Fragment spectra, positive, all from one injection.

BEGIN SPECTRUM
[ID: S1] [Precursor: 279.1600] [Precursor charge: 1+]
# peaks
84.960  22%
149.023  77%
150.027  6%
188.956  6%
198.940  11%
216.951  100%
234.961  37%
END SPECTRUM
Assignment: Composition C16H23O4+; not identified further. This scan alone may not settle the call. Much of the strong signal is not assigned to this ion. RT = 0.8 min

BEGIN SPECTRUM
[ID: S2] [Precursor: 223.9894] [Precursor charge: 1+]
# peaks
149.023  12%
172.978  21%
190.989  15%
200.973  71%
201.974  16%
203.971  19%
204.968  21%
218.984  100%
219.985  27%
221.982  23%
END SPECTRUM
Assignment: Reads as inorganic or metal-containing ion. Confidence 0.80. RT = 0.8 min

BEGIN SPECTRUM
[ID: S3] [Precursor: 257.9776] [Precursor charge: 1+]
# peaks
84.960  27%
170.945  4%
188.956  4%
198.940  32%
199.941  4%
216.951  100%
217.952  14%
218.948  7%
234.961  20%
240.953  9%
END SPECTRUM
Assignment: Reads as inorganic or metal-containing ion. Confidence 0.80. RT = 0.8 min

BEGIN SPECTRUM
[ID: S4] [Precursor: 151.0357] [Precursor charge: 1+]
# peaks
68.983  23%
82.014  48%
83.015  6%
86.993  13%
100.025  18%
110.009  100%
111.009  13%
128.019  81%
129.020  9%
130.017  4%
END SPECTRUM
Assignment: Reads as magnesium adduct ion (MgC5H7N2O2+). This scan alone may not settle the call. Confidence 0.77. RT = 0.8 min

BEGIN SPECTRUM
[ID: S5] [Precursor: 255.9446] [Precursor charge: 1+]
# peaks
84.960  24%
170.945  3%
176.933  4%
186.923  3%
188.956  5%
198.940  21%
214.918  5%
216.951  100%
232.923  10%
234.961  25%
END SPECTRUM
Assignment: Reads as inorganic or metal-containing ion. Confidence 0.80. RT = 0.8 min

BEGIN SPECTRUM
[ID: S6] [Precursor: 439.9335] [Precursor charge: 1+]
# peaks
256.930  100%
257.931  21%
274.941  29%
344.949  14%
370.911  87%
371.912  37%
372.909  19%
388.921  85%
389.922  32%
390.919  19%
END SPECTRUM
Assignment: Reads as inorganic or metal-containing ion. Confidence 0.80. RT = 0.8 min

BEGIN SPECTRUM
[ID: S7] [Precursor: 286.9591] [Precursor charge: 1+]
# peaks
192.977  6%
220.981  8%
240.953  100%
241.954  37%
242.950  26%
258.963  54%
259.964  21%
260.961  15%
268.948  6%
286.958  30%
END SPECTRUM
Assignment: Reads as inorganic or metal-containing ion. Confidence 0.80. RT = 0.9 min

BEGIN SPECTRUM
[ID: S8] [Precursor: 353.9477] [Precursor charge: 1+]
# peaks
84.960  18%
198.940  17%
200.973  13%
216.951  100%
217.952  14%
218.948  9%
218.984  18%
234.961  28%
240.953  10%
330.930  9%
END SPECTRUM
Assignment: Reads as inorganic or metal-containing ion. Confidence 0.80. RT = 0.9 min

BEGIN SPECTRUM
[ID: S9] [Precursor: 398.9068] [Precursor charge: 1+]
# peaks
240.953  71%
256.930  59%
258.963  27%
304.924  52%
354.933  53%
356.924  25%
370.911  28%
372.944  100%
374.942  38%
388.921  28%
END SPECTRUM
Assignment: Reads as inorganic or metal-containing ion. Confidence 0.65. RT = 0.9 min

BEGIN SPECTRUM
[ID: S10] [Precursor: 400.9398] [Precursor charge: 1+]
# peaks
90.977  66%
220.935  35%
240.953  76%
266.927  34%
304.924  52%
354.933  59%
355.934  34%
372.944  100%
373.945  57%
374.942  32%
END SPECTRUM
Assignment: Mass differences fit CO to 372.944, CH2O2 to 354.933. RT = 0.9 min

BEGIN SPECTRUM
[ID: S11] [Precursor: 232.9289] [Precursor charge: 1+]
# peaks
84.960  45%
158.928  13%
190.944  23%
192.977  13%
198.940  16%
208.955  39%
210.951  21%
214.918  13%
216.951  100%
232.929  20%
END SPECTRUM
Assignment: Reads as inorganic or metal-containing ion. Confidence 0.80. RT = 0.9 min

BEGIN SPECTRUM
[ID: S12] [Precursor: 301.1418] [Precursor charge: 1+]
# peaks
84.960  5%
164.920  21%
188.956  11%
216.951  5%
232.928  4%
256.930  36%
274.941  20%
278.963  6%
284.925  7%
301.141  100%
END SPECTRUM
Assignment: Composition C16H22NaO4+; not identified further. This ion alone may not settle the call. RT = 0.9 min

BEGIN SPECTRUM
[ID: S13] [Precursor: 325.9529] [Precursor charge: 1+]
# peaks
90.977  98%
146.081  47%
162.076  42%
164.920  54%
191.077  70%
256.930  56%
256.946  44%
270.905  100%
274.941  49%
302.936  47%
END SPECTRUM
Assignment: Reads as inorganic or metal-containing ion. Confidence 0.65. RT = 0.9 min

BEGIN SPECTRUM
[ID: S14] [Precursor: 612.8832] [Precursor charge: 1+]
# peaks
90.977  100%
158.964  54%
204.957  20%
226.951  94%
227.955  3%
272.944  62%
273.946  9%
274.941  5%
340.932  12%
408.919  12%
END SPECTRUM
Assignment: Reads as inorganic or metal-containing ion. Confidence 0.80. RT = 0.9 min

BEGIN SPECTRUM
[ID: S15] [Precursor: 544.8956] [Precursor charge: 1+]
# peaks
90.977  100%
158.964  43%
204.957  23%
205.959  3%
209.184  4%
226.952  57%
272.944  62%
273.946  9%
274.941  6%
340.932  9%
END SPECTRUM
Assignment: Reads as inorganic or metal-containing ion. Confidence 0.80. RT = 0.9 min

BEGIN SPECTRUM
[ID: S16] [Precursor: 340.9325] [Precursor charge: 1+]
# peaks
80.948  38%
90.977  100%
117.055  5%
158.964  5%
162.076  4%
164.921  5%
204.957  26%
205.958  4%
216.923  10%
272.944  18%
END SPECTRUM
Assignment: Reads as inorganic or metal-containing ion. Confidence 0.80. RT = 0.9 min

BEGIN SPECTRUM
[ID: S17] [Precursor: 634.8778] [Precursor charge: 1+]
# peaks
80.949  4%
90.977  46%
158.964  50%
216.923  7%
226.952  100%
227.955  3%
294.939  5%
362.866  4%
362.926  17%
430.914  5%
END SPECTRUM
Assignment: Reads as inorganic or metal-containing ion. Confidence 0.80. RT = 0.9 min

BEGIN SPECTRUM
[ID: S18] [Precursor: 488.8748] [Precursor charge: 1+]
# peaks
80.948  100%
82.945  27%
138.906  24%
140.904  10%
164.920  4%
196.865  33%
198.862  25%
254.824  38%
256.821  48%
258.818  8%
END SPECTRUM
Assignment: Reads as inorganic or metal-containing ion. Confidence 0.80. RT = 0.9 min

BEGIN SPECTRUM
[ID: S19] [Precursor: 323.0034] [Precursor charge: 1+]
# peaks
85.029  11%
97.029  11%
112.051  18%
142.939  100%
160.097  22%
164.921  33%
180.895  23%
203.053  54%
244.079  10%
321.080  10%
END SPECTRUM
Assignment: Mass differences fit C6H12O6 to 142.939. By mass alone: 112.051 C4H6N3O+, 97.029 C5H5O2+, 85.029 C4H5O2+. RT = 1.0 min

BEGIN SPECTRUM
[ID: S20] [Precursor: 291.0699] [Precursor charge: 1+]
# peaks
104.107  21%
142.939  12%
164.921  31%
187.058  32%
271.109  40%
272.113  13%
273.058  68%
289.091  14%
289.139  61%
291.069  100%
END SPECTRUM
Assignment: Mass differences fit H2O to 273.058. RT = 1.0 min

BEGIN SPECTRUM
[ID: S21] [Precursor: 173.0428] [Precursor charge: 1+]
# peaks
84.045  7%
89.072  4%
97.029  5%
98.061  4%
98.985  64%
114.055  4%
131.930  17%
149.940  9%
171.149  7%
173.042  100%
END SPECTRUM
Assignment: Unknown. RT = 1.0 min

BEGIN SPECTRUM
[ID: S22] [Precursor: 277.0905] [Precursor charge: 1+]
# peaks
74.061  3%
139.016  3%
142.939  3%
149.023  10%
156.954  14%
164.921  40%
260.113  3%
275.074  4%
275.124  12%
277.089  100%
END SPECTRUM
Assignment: Best ion formula, uncertain: C9H18NaO8+. This ion alone may not settle the call. RT = 1.0 min

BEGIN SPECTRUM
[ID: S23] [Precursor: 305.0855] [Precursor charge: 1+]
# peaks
156.954  3%
164.921  4%
187.058  5% (C6H12NaO5+ (C4H6O4 lost))
201.073  3% (C7H14NaO5+ (C3H4O4 lost))
273.058  24% (C9H14NaO8+ (CH4O lost))
287.074  12% (C10H16NaO8+ (H2O lost))
287.123  2%
289.139  3%
303.120  8%
305.084  100% (precursor)
END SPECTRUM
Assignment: Best ion formula, uncertain: C10H18NaO9+. Confidence 0.57. RT = 1.0 min

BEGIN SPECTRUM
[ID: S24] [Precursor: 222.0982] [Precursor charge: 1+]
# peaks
126.055  32% (C6H8NO2+ (C2H8O4 lost))
138.055  46% (C7H8NO2+ (CH8O4 lost))
144.066  23% (C6H10NO3+ (C2H6O3 lost))
161.045  21% (C6H9O5+ (C2H7NO lost))
172.097  24%
186.076  19% (C8H12NO4+ (2 H2O lost))
190.107  34%
204.087  25% (C8H14NO5+ (H2O lost))
220.119  21%
220.154  100%
END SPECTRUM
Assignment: C8H16NO6+; most likely C8H15NO6 as [M+H]+. No structure assigned. Confidence 1.00. RT = 1.0 min.
Possible structures for C8H15NO6 [M+H]+ (probability): N-Acetyl-D-Mannosamine, CC(=O)NC(C=O)C(O)C(O)C(O)CO: 30% | N-Acetyl-glucopyranosylamine, CC(=O)NC1OC(CO)C(O)C(O)C1O: 13% | N-acetylglucosamine, CC(=O)NC1C(O)OC(CO)C(O)C1O: 12% | CC(=O)NC1C(O)C(O)OC(CO)C1O: 6% | CC1OC(NCC(=O)O)C(O)C(O)C1O: 4% | other: 35%

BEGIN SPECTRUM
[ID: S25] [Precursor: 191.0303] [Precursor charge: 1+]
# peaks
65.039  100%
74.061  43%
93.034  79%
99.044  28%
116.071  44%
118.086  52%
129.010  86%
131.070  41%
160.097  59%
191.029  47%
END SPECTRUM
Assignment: By mass alone: 99.044 C5H7O2+, 93.034 C6H5O+, 65.039 C5H5+. RT = 1.0 min

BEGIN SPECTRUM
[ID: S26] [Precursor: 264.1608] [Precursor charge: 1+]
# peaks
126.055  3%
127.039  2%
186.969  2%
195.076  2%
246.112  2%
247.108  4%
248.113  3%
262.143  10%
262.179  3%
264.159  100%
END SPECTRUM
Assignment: Best ion formula, uncertain: C15H22NO3+. RT = 1.1 min

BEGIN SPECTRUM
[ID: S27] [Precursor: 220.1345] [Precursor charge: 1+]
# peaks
85.029  6% (C4H5O2+ (C9H13N lost))
99.045  7% (C5H7O2+ (C8H11N lost))
111.044  7% (C6H7O2+ (C7H11N lost))
126.055  9% (C6H8NO2+ (C7H10 lost))
128.071  7% (C6H10NO2+ (C7H8 lost))
138.055  11% (C7H8NO2+ (C6H10 lost))
170.081  7%
175.016  7%
218.118  8%
220.133  100% (precursor)
END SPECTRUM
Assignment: Best ion formula, uncertain: C13H18NO2+. Confidence 0.85. RT = 1.1 min

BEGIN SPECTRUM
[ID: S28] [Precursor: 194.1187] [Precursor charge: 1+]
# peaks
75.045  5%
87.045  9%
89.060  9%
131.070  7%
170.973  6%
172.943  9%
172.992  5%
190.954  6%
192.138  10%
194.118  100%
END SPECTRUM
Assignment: Best ion formula, uncertain: C11H16NO2+. RT = 1.2 min

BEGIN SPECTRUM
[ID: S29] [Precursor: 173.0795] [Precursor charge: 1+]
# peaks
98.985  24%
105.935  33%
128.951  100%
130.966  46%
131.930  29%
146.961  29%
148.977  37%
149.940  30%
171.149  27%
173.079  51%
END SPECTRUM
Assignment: Reads as inorganic or metal-containing ion. This scan alone may not settle the call. Confidence 0.78. RT = 1.2 min

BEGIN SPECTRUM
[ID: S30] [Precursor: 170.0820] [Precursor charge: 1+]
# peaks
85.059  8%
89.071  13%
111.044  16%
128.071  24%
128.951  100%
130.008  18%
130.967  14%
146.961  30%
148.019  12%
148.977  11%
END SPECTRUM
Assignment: Composition C8H12NO3+; not identified further. Much of the strong signal is not assigned to this ion. RT = 1.2 min

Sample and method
Listed for the study as a whole: Synechococcus, environmental samples
Acquired on: Q Exactive HF-X
Preparation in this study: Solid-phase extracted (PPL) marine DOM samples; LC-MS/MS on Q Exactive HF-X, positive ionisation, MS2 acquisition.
Method: positive mode, MS2, Q Exactive HF-X
Data set: DOM Interlab-LCMS 2021 - lab 18
Repository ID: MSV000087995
